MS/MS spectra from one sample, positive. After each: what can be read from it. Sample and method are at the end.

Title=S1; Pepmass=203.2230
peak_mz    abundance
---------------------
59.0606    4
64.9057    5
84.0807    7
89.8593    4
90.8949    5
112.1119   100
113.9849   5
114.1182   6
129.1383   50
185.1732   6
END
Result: Ion formula probably C10H27N4+. The call may need more than this one scan. Some main peaks are unassigned, so the spectrum may be mixed. RT 9.1 min. Energy setting: 40.

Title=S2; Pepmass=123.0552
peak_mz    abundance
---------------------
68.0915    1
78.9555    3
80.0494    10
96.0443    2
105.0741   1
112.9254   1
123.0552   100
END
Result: [M+H]+ of C6H6N2O; probably Nicotinamide, NC(=O)c1cccnc1 or a near isomer. (p = 0.73). RT 9.1 min. Energy setting: 40.
Ranked candidates for C6H6N2O [M+H]+: Nicotinamide, NC(=O)c1cccnc1, p=0.45; not listed, p=0.55
Peak formulas, by exact mass: m/z 80.0494 C5H6N+ (loss of HNCO); m/z 96.0443 C5H6NO+ (loss of HCN); m/z 123.0552 precursor

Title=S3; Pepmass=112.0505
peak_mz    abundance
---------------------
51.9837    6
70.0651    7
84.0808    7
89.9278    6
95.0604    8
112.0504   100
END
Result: Ion formula probably C4H6N3O+. The spectrum may be mixed. RT 9.1 min. Energy setting: 40.

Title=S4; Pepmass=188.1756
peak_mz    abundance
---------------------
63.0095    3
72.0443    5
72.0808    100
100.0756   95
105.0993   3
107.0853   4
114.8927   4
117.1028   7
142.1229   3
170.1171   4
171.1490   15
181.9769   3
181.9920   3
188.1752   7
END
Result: [M+H]+ of C9H21N3O; probably N8-Acetylspermidine, CC(=O)NCCCCNCCCN or a near isomer. Class: Carboximidic acids and derivatives. (p = 0.70). RT 9.1 min. Energy setting: 40.
Ranked candidates for C9H21N3O [M+H]+: N1-Acetylspermidine, CC(=O)NCCCNCCCCN, p=0.30; N8-Acetylspermidine, CC(=O)NCCCCNCCCN, p=0.06; not listed, p=0.64
Peak formulas, by exact mass: m/z 72.0443 C3H6NO+; m/z 72.0808 C4H10N+; m/z 100.0756 C5H10NO+ (loss of C4H12N2); m/z 117.1028 C5H13N2O+ (loss of C4H9N); m/z 171.1490 C9H19N2O+ (loss of NH3); m/z 188.1752 precursor

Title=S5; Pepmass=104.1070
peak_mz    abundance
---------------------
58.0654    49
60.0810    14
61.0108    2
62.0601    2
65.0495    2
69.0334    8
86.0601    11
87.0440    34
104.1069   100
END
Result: [M]+ of C5H14NO; best candidate, uncertain: Choline, C[N+](C)(C)CCO. (p = 0.59) The spectrum may be mixed. RT 9.1 min. Energy setting: 40.
Ranked candidates for C5H14NO [M]+: Choline, C[N+](C)(C)CCO, p=0.59; not listed, p=0.41
Peak formulas, by exact mass: m/z 58.0654 C3H8N+ (loss of C2H6O); m/z 60.0810 C3H10N+ (loss of C2H4O); m/z 62.0601 C2H8NO+ (loss of C3H6); m/z 104.1069 precursor

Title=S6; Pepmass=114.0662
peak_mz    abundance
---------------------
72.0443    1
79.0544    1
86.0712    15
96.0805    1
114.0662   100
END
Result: C4H8N3O+; most likely C4H7N3O as [M+H]+. No structure assigned. (p = 0.89). RT 9.2 min. Energy setting: 40.
Ranked candidates for C4H7N3O [M+H]+: Creatinine, Cn1cc(O)nc1N, p=0.14; not listed, p=0.86
Peak formulas, by exact mass: m/z 72.0443 C3H6NO+ (loss of CH2N2); m/z 86.0712 C3H8N3+ (loss of CO); m/z 114.0662 precursor

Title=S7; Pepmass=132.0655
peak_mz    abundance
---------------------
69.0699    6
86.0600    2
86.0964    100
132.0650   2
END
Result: Ion formula probably C5H10NO3+. The call may need more than this one scan. Some main peaks are unassigned, so the spectrum may be mixed. The spectrum may be mixed. RT 9.2 min. Energy setting: 40.

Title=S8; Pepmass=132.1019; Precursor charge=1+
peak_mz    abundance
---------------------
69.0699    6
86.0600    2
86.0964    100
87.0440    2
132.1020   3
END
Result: [M+H]+ of C6H13NO2; a weak lead is Isoleucine, CCC(C)C(N)C(=O)O or something close to it. (p = 0.53). RT 9.3 min. Energy setting: 40.
Ranked candidates for C6H13NO2 [M+H]+: Isoleucine, CCC(C)C(N)C(=O)O, p=0.53; Leucine, CC(C)CC(N)C(=O)O, p=0.09; Norleucine, CCCCC(N)C(=O)O, p=0.03; not listed, p=0.35
Peak formulas, by exact mass: m/z 69.0699 C5H9+ (loss of CH5NO2); m/z 86.0964 C5H12N+ (loss of CH2O2); m/z 132.1020 precursor

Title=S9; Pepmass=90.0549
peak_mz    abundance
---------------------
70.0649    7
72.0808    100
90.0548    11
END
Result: The ion is C3H8NO2+. Some main peaks are unassigned, so the spectrum may be mixed. RT 9.3 min. Energy setting: 40.

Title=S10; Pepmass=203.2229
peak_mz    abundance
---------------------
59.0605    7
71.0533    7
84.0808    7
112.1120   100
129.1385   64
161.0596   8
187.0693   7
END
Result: The ion is C10H27N4+. A better scan would help confirm this. Some main peaks are unassigned, so the spectrum may be mixed. RT 9.3 min. Energy setting: 40.

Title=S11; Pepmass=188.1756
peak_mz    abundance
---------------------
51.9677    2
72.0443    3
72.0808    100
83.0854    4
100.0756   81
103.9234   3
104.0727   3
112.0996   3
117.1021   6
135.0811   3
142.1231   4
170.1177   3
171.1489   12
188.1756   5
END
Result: [M+H]+ of C9H21N3O; probably N8-Acetylspermidine, CC(=O)NCCCCNCCCN or a near isomer. (p = 0.70). RT 9.3 min. Energy setting: 40.
Ranked candidates for C9H21N3O [M+H]+: N1-Acetylspermidine, CC(=O)NCCCNCCCCN, p=0.30; N8-Acetylspermidine, CC(=O)NCCCCNCCCN, p=0.06; not listed, p=0.64
Peak formulas, by exact mass: m/z 72.0808 C4H10N+; m/z 100.0756 C5H10NO+ (loss of C4H12N2); m/z 117.1021 C5H13N2O+ (loss of C4H9N); m/z 171.1489 C9H19N2O+ (loss of NH3); m/z 188.1756 precursor

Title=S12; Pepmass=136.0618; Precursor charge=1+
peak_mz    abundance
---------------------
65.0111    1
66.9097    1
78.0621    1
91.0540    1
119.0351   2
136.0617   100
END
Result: The ion is C5H6N5+. RT 9.4 min. Energy setting: 40.

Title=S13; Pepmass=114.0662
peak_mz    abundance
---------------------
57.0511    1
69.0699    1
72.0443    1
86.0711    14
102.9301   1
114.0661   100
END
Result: C4H8N3O+; most likely C4H7N3O as [M+H]+. No structure assigned. (p = 0.89). RT 9.4 min. Energy setting: 40.
Ranked candidates for C4H7N3O [M+H]+: Creatinine, Cn1cc(O)nc1N, p=0.14; not listed, p=0.86
Peak formulas, by exact mass: m/z 72.0443 C3H6NO+ (loss of CH2N2); m/z 86.0711 C3H8N3+ (loss of CO); m/z 114.0661 precursor

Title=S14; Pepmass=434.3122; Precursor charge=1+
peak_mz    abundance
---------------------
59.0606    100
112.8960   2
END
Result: Ion formula probably C23H40N5O3+. This ion alone may not settle the call. (p = 0.59). RT 9.4 min. Energy setting: 40.
Peak formulas, by exact mass: m/z 59.0606 C2H7N2+

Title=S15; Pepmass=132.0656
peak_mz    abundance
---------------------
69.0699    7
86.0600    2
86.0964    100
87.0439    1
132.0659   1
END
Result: The ion is C5H10NO3+. A better scan would help confirm this. Some main peaks are unassigned, so the spectrum may be mixed. The spectrum may be mixed. RT 9.4 min. Energy setting: 40.

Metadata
Sample origin: Homo sapiens
Instrument: Thermo Q Exactive Plus Orbitrap
Clinical group: glioblastoma
Material: peripheral blood myeloid cells
Sample: chromatography: HILIC; Water''s Xbridge amide (100 x 3mm, 3.5 um); treatment: PBMC
Project: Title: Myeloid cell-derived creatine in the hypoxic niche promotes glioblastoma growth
